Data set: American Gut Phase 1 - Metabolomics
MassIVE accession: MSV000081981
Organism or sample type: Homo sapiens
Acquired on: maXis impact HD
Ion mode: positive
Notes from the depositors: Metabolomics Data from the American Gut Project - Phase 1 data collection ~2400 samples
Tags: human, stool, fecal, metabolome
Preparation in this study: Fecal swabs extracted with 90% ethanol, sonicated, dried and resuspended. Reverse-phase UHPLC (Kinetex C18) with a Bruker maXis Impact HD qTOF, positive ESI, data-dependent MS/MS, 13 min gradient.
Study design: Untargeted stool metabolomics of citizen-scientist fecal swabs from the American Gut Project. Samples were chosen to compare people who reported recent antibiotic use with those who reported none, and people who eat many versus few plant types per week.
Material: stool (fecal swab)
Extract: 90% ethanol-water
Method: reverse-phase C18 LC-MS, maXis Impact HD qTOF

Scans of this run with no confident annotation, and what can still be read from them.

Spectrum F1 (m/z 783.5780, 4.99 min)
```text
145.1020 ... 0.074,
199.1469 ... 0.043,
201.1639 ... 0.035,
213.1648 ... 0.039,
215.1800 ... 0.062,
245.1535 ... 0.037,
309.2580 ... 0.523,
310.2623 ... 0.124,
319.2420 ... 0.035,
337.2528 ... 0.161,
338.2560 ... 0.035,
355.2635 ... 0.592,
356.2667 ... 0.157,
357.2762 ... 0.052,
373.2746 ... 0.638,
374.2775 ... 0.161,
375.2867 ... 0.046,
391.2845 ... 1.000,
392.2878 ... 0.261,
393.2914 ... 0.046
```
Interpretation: [M+H]+ of C48H78O8; a weak lead is CC(CCC(=O)O)C1CCC2C3C(O)CC4CC(OC(=O)CCC(C)C5CCC6C7C(O)CC8CC(O)CCC8(C)C7CC(O)C56C)CCC4(C)C3CCC12C or something close to it. This scan alone may not settle the call.
Structure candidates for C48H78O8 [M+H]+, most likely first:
- 0.27 CC(CCC(=O)O)C1CCC2C3C(O)CC4CC(OC(=O)CCC(C)C5CCC6C7C(O)CC8CC(O)CCC8(C)C7CC(O)C56C)CCC4(C)C3CCC12C
- 0.07 CC(CCC(=O)OC1CCC2(C)C(C1)CC(O)C1C2CC(O)C2(C)C(C(C)CCC(=O)O)CCC12)C1CCC2C3CCC4CC(O)CCC4(C)C3CC(O)C12C
- 0.05 CC(CCC(=O)OC1CCC2(C)C(C1)CC(O)C1C2CC(O)C2(C)C(C(C)CCC(=O)O)CCC12)C1CCC2C3C(O)CC4CC(O)CCC4(C)C3CCC12C
- 0.61 not listed
Annotated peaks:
- 199.1469 = C15H19+
- 215.1800 = C16H23+
- 309.2580 = C23H33+
- 337.2528 = C24H33O+
- 355.2635 = C24H35O2+
- 357.2762 = C24H37O2+
- 373.2746 = C24H37O3+
- 375.2867 = C24H39O3+
- 391.2845 = C24H39O4+

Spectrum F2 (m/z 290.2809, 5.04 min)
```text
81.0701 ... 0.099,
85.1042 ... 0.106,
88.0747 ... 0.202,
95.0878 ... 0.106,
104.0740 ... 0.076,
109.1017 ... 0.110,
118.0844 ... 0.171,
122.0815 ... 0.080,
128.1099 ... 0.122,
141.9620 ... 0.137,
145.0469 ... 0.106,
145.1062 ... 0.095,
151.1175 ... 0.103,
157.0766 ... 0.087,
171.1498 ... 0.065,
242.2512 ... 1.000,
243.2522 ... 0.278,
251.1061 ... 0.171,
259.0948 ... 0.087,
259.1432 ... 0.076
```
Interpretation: Fragments with one fitting formula: 88.0747 C4H10NO+, 81.0701 C6H9+. No confident formula. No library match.

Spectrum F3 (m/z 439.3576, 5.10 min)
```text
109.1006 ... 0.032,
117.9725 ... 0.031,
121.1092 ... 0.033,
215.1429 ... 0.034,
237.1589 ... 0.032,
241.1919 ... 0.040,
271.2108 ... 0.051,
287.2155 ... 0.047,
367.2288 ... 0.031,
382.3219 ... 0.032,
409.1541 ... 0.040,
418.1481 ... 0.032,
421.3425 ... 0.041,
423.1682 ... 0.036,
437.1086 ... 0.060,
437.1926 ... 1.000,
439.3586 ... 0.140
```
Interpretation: Best ion formula, uncertain: C30H47O2+. Some main peaks are unassigned, so the spectrum may be mixed.
